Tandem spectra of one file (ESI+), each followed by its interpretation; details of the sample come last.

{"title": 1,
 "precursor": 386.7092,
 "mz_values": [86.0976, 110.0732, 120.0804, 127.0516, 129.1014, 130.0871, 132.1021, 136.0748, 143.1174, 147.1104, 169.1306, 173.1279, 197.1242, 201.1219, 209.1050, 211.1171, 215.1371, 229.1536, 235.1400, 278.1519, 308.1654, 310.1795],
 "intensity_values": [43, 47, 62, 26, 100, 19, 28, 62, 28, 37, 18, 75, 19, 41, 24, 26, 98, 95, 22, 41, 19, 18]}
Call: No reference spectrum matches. Formula: undetermined. Small ions: 173.1279 C8H17N2O2+, 143.1174 C7H15N2O+, 132.1021 C6H14NO2+, 120.0804 C8H10N+. RT 189 s.

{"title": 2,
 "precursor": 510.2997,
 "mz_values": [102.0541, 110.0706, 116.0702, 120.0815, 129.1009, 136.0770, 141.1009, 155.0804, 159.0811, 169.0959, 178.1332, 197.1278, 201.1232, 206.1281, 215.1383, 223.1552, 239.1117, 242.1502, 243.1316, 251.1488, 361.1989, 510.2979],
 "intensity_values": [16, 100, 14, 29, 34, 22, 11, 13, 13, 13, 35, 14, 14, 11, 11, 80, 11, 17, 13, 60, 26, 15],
 "assignment": ["C4H8NO2+", "C5H8N3+", "C5H10NO2+", "", "", "", "C7H13N2O+", "C7H11N2O2+", "", "C8H13N2O2+", "C10H16N3+", "C10H17N2O2+", "C9H17N2O3+", "C11H16N3O+", "C10H19N2O3+", "C11H19N4O+", "C8H13N7O2+•", "", "C9H17N5O3+•", "", "", "C23H40N7O6+ (precursor)"]}
Call: Likely formula C23H39N7O6 ([M+H]+, ion C23H40N7O6+). RT 189 s.

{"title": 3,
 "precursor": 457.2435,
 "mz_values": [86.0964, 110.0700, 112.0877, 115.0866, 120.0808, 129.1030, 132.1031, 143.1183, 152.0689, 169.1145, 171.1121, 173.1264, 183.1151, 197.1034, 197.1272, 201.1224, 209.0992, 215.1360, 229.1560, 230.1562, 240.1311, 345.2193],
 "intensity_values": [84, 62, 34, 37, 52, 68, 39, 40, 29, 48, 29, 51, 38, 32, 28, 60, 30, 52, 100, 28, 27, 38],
 "assignment": ["C5H12N+", "C5H8N3+", "", "C5H11N2O+", "C8H10N+", "", "", "C7H15N2O+", "C6H8N4O+•", "", "C8H15N2O2+", "", "", "C8H13N4O2+", "C10H17N2O2+", "C9H17N2O3+", "", "", "C14H19N3+•", "", "", "C23H27N3+•"]}
Call: Best ion formula, uncertain: C24H33N4O5+. RT 189 s.

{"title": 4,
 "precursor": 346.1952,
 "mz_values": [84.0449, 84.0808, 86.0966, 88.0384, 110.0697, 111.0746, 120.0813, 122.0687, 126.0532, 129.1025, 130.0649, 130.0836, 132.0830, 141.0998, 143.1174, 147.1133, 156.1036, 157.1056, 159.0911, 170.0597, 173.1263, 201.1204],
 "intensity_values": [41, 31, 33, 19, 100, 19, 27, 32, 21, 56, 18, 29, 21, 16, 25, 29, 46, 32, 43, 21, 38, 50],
 "assignment": ["C4H6NO+", "C5H10N+", "C5H12N+", "C3H6NO2+", "", "", "C8H10N+", "", "", "C6H13N2O+", "C9H8N+", "", "", "", "C7H15N2O+", "C6H15N2O2+", "", "", "C10H11N2+", "C11H8NO+", "", ""]}
Call: Composition C15H28N3O6+; not identified further. This scan alone may not settle the call. RT 190 s.

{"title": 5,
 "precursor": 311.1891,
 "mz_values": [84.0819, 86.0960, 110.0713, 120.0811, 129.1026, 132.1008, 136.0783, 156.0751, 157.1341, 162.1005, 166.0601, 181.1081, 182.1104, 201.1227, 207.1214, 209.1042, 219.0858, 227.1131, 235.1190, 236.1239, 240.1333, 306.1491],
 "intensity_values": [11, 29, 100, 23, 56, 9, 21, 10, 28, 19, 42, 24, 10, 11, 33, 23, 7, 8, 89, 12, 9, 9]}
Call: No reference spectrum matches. Formula: undetermined. Small ions: 120.0811 C8H10N+, 86.0960 C5H12N+. RT 191 s.

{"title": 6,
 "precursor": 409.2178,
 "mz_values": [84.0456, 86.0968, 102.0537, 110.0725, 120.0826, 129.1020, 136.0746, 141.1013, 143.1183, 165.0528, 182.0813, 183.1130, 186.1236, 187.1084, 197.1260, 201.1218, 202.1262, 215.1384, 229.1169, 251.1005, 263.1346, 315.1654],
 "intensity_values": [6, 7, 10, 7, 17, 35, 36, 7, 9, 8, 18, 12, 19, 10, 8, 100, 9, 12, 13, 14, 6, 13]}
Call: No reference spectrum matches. Formula: undetermined. Small ions: 129.1020 C6H13N2O+, 86.0968 C5H12N+. RT 191 s.

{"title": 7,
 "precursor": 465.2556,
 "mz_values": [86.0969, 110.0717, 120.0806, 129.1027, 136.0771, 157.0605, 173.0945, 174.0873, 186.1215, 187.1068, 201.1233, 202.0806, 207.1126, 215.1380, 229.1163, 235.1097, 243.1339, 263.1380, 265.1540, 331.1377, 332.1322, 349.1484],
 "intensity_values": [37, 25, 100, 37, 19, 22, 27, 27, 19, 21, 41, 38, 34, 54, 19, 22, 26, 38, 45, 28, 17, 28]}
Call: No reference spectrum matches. Formula: undetermined. Small ions: 157.0605 C6H9N2O3+, 120.0806 C8H10N+. RT 191 s.

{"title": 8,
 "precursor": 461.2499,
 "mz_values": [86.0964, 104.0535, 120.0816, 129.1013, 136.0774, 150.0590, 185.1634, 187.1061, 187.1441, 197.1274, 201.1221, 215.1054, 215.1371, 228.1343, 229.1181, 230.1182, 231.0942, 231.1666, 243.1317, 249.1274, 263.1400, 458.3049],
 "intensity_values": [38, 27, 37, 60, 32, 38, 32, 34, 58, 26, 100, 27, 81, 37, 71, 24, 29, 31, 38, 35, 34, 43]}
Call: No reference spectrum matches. Formula: undetermined. Small ions: 86.0964 C5H12N+. RT 192 s.

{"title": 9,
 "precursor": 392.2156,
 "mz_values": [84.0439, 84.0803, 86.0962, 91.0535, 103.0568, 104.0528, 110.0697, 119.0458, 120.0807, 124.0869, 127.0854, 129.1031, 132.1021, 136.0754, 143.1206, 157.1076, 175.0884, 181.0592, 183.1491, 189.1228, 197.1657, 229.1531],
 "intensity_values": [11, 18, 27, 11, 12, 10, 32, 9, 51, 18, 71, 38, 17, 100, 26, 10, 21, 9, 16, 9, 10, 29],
 "assignment": ["C4H6NO+", "C5H10N+", "C5H12N+", "C7H7+", "", "", "", "", "C8H10N+", "C6H10N3+", "C6H11N2O+", "", "C6H14NO2+", "C8H10NO+", "", "", "", "C8H9N2O3+", "C10H19N2O+", "C8H17N2O3+", "", "C11H21N2O3+"]}
Call: Best ion formula, uncertain: C20H30N3O5+. This scan alone may not settle the call. RT 193 s.
Structure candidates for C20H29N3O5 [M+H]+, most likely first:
  Tyr-Pro-Ile, CCC(C)C(NC(=O)C1CCCN1C(=O)C(N)Cc1ccc(O)cc1)C(=O)O, p=14%
  Tyr-Leu-Pro, CC(C)CC(NC(=O)C(N)Cc1ccc(O)cc1)C(=O)N1CCCC1C(=O)O, p=5%
  Tyr-Pro-Leu, CC(C)CC(NC(=O)C1CCCN1C(=O)C(N)Cc1ccc(O)cc1)C(=O)O, p=4%
  Leu-Tyr-Pro, CC(C)CC(N)C(=O)NC(Cc1ccc(O)cc1)C(=O)N1CCCC1C(=O)O, p=3%
  Tyr-Ile-Pro, CCC(C)C(NC(=O)C(N)Cc1ccc(O)cc1)C(=O)N1CCCC1C(=O)O, p=3%
  something else, p=71%

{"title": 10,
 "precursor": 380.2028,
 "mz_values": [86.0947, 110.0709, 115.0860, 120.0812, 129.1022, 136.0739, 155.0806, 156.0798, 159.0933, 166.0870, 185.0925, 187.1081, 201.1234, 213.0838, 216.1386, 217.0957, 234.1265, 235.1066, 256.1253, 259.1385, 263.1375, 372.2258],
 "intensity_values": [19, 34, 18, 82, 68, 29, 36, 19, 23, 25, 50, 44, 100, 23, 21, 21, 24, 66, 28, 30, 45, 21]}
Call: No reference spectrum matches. Formula: undetermined. Small ions: 156.0798 C11H10N+, 129.1022 C6H13N2O+, 115.0860 C5H11N2O+, 110.0709 C5H8N3+. RT 193 s.

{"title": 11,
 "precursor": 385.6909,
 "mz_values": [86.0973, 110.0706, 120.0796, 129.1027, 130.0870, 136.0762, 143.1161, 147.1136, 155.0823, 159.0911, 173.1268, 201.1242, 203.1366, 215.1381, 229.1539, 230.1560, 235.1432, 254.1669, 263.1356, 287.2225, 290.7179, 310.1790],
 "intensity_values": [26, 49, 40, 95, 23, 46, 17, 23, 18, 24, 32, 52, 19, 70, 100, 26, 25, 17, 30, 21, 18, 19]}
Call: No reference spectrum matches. Formula: undetermined. Small ions: 159.0911 C10H11N2+, 110.0706 C5H8N3+. RT 193 s.

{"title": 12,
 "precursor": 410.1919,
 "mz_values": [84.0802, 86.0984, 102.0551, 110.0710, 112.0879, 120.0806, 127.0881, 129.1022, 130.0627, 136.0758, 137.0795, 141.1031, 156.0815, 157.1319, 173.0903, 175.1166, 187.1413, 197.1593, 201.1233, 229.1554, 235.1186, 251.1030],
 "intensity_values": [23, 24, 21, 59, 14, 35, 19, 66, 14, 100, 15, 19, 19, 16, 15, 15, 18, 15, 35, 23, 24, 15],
 "assignment": ["C5H10N+", "", "C4H8NO2+", "C5H8N3+", "", "C8H10N+", "", "C6H13N2O+", "", "C8H10NO+", "", "", "", "", "", "", "", "", "C9H17N2O3+", "", "C13H17NO3+•", "C12H15N2O4+"]}
Call: Tentatively Leu-Asp-Tyr, CC(C)CC(N)C(=O)NC(CC(=O)O)C(=O)NC(Cc1ccc(O)cc1)C(=O)O or a related isomer (C19H27N3O7, [M+H]+). This scan alone may not settle the call. RT 193 s.

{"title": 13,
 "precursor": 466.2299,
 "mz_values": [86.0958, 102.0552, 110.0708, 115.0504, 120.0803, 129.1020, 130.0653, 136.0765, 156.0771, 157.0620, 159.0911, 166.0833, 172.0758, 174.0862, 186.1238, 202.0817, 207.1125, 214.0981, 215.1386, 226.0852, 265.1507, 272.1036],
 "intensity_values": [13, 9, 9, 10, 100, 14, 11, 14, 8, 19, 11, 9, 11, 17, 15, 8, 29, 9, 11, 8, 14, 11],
 "assignment": ["C5H12N+", "C4H8NO2+", "C5H8N3+", "C4H7N2O2+", "C8H10N+", "C6H13N2O+", "C9H8N+", "", "C6H10N3O2+", "C9H7N3+•", "C10H11N2+", "", "C11H10NO+", "C6H12N3O3+", "C8H16N3O2+", "C7H12N3O4+", "C11H15N2O2+", "", "C10H19N2O3+", "C14H12NO2+", "C9H21N4O5+", "C16H16O4+•"]}
Call: Likely formula C21H31N5O7 ([M+H]+, ion C21H32N5O7+). RT 194 s.
Structure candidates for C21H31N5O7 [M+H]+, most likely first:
  CC(C)C(NC(=O)C(Cc1ccccc1)NC(=O)C(CO)NC(=O)C(N)CC(N)=O)C(=O)O (in silico), p=15%
  something else, p=85%

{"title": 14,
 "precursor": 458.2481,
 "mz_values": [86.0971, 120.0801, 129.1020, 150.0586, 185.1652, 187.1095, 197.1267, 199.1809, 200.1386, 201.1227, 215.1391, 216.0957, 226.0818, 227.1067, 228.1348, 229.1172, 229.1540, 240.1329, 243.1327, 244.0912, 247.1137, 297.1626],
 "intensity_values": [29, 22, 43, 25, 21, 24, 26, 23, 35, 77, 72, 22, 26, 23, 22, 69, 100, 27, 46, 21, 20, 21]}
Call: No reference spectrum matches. Ranked ion formulas (unconfirmed): C21H36N3O8+ (score 0.13, explains 75%). Small ions: 129.1020 C6H13N2O+, 120.0801 C8H10N+. RT 195 s.

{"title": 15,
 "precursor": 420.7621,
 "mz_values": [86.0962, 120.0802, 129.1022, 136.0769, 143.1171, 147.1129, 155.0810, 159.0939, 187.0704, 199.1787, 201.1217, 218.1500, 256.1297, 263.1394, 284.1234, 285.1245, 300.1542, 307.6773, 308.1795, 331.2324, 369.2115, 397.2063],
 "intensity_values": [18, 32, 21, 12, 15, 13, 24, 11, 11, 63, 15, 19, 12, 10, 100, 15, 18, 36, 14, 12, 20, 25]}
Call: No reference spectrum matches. Formula: undetermined. Small ions: 155.0810 C7H11N2O2+, 129.1022 C6H13N2O+, 120.0802 C8H10N+, 86.0962 C5H12N+. RT 195 s.

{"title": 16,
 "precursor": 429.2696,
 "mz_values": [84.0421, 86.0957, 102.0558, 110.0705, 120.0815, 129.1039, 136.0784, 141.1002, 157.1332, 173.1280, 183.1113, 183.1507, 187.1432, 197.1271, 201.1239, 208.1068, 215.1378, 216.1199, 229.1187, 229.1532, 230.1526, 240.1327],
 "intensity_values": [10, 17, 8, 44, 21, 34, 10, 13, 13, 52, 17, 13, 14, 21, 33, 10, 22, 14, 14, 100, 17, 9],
 "assignment": ["", "C5H12N+", "", "C5H8N3+", "", "", "", "", "C8H17N2O+", "C8H17N2O2+", "C9H15N2O2+", "", "C9H19N2O2+", "C10H17N2O2+", "", "C10H14N3O2+", "C10H19N2O3+", "", "", "C11H21N2O3+", "C15H20NO+", "C11H18N3O3+"]}
Call: Likely formula C20H36N4O6 ([M+H]+, ion C20H37N4O6+). RT 196 s.

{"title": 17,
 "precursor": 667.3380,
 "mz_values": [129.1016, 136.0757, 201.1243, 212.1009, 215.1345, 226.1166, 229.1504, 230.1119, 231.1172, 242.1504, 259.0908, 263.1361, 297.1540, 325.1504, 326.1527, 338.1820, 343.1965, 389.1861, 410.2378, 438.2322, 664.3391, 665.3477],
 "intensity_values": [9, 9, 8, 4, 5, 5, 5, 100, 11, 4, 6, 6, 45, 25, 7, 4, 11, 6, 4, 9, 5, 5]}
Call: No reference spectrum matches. Formula: undetermined. Small ions: 136.0757 C8H10NO+, 129.1016 C6H13N2O+. RT 196 s.

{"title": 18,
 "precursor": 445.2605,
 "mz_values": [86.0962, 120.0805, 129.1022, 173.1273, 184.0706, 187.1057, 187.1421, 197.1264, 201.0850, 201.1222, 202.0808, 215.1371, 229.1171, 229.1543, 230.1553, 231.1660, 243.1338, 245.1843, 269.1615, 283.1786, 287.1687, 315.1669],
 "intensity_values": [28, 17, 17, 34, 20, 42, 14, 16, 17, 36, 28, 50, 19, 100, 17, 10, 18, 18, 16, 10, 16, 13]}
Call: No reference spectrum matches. Formula: undetermined. Small ions: 129.1022 C6H13N2O+, 120.0805 C8H10N+, 86.0962 C5H12N+. RT 196 s.

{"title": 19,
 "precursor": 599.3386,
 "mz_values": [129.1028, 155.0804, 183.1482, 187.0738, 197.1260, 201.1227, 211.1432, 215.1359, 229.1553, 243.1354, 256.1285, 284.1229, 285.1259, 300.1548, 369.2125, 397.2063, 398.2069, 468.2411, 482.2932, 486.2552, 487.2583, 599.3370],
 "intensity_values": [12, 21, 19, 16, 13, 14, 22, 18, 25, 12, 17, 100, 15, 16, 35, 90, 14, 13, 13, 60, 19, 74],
 "assignment": ["C6H13N2O+", "C7H11N2O2+", "C10H19N2O+", "", "C8H15N5O+•", "C9H17N2O3+", "C11H19N2O2+", "", "", "C12H15N6+", "C11H18N3O4+", "C12H18N3O5+", "", "C13H22N3O5+", "C17H29N4O5+", "C18H29N4O6+", "", "", "", "C21H36N5O8+", "", "C27H47N6O9+ (precursor)"]}
Call: Likely formula C27H46N6O9 ([M+H]+, ion C27H47N6O9+). RT 197 s.

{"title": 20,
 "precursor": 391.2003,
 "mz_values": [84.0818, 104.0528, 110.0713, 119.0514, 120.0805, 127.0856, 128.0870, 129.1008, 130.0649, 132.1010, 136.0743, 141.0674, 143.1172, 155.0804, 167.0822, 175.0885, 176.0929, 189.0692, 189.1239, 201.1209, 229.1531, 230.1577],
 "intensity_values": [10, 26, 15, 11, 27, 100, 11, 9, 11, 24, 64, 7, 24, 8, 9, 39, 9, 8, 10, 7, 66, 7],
 "assignment": ["", "C4H10NS+", "C5H8N3+", "C5H11OS+", "C8H10N+", "C6H11N2O+", "", "", "C9H8N+", "C6H14NO2+", "", "", "C7H15N2O+", "C7H11N2O2+", "", "C7H15N2OS+", "", "", "", "", "C11H21N2O3+", ""]}
Call: Likely formula C16H30N4O5S ([M+H]+, ion C16H31N4O5S+). This scan alone may not settle the call. RT 198 s.

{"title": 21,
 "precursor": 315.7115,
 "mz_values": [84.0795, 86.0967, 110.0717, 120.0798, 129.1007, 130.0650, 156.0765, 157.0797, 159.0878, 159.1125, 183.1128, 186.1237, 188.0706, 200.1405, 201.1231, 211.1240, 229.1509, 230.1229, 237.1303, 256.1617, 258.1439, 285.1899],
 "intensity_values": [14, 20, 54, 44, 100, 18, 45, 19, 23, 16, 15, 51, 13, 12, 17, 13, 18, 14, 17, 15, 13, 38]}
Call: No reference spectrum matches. Formula: undetermined. Small ions: 86.0967 C5H12N+. RT 198 s.

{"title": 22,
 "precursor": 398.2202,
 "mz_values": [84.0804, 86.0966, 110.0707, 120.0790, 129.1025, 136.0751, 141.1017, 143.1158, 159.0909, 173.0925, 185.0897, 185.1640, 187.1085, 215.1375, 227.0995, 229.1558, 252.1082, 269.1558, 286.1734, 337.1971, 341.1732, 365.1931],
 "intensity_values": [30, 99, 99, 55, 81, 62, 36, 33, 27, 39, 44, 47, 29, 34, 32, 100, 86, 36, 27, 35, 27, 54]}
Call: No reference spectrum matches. Formula: undetermined. Small ions: 159.0909 C10H11N2+, 141.1017 C7H13N2O+, 136.0751 C8H10NO+, 129.1025 C6H13N2O+, 110.0707 C5H8N3+, 86.0966 C5H12N+, 84.0804 C5H10N+. RT 199 s.

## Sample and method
Source: Homo sapiens
Mass spectrometer: maXis
Study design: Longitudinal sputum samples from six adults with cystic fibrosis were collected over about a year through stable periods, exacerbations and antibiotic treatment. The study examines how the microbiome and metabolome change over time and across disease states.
Sample metadata: extract: ethyl acetate and methanol; material: sputum; method: Bruker maXis Impact II, C18 reversed-phase LC-MS/MS; clinical group: cystic fibrosis
Study: Longitudinal CF Sputum Samples
Repository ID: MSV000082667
